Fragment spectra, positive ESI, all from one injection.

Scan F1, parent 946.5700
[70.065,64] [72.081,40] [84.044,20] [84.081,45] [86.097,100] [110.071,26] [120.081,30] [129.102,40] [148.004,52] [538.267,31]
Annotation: Fragments with one fitting formula: 120.081 C8H10N+, 110.071 C5H8N3+, 86.097 C5H12N+, 84.081 C5H10N+, 84.044 C4H6NO+, 72.081 C4H10N+, 70.065 C4H8N+. Possible markers: 120.081 (phenylalanine immonium), 110.071 (histidine immonium), 86.097 (leucine or isoleucine immonium). Retention 292 s.

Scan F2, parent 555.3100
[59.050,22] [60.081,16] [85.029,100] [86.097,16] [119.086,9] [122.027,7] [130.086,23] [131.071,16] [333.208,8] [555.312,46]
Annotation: Fragments with one fitting formula: 131.071 C6H11O3+, 130.086 C6H12NO2+, 119.086 C9H11+, 86.097 C5H12N+, 85.029 C4H5O2+, 60.081 C3H10N+, 59.050 C3H7O+. Possible markers: 86.097 (leucine or isoleucine immonium), 85.029 (the acylcarnitine marker). Ranked ion formulas (unconfirmed): C28H47N2O7S+ (score 0.50, explains 86%). Retention 293 s.

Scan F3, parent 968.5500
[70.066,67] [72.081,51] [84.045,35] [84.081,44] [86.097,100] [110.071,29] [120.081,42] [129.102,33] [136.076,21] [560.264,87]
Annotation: Fragments with one fitting formula: 136.076 C8H10NO+, 120.081 C8H10N+, 110.071 C5H8N3+, 86.097 C5H12N+, 84.081 C5H10N+, 84.045 C4H6NO+, 72.081 C4H10N+, 70.066 C4H8N+. Possible markers: 136.076 (tyrosine immonium), 120.081 (phenylalanine immonium), 110.071 (histidine immonium). Retention 294 s.

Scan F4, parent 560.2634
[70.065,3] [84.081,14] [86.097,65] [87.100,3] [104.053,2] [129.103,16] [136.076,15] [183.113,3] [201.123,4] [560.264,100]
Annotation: Fragments with one fitting formula: 136.076 C8H10NO+, 86.097 C5H12N+, 84.081 C5H10N+. Possible markers: 136.076 (tyrosine immonium), 86.097 (leucine or isoleucine immonium), 84.081 (lysine or pipecolate immonium). Retention 294 s.

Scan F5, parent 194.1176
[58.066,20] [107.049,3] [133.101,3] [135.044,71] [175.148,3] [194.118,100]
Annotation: Tentatively (4-carboxyphenyl)methyl-trimethylazanium, C[N+](C)(C)Cc1ccc(C(=O)O)cc1 (C11H16NO2, [M]+). Confidence 0.57. Retention 298 s.
Ranked candidates for C11H16NO2 [M]+: (4-carboxyphenyl)methyl-trimethylazanium, C[N+](C)(C)Cc1ccc(C(=O)O)cc1 (57%); (3-carboxyphenyl)methyl-trimethylazanium, C[N+](C)(C)Cc1cccc(C(=O)O)c1 (6%); none of these (37%)
Peak assignments: 194.118 = precursor; 135.044 = C8H7O2+; 107.049 = C7H7O+; 58.066 = C3H8N+

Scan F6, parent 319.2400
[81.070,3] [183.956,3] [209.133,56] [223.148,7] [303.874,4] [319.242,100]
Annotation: Best ion formula, uncertain: C24H31+. Confidence 0.70. Retention 300 s.
Peak assignments: 319.242 = precursor; 223.148 = C17H19+; 209.133 = C16H17+; 81.070 = C6H9+

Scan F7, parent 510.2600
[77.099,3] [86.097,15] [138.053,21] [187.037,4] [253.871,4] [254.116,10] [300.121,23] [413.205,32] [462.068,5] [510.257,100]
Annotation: Likely formula C26H37N3O6 ([M+Na]+, ion C26H37N3NaO6+). Confidence 0.75. Retention 307 s.
Peak assignments: 510.257 = precursor; 413.205 = C21H30N2NaO5+; 300.121 = C15H19NNaO4+; 254.116 = C14H17NNaO2+; 187.037 = C9H8NaO3+; 138.053 = C5H9NNaO2+; 86.097 = C5H12N+

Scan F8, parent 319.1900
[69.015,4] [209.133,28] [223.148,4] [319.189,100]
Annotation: Best ion formula, uncertain: C19H27O4+. Confidence 0.72. Retention 307 s.
Peak assignments: 319.189 = precursor; 223.148 = C17H19+; 209.133 = C16H17+

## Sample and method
Species: Mus musculus
Mass spectrometer: Q Exactive
Study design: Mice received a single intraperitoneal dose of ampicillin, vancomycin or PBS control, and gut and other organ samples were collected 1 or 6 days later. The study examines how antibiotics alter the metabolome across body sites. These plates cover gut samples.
Material: ileum
Extract: methanol-water (1:1)
Method: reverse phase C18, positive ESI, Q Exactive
Title: ABX 3D Mouse Plates 1-16
Keywords: 3DMouse
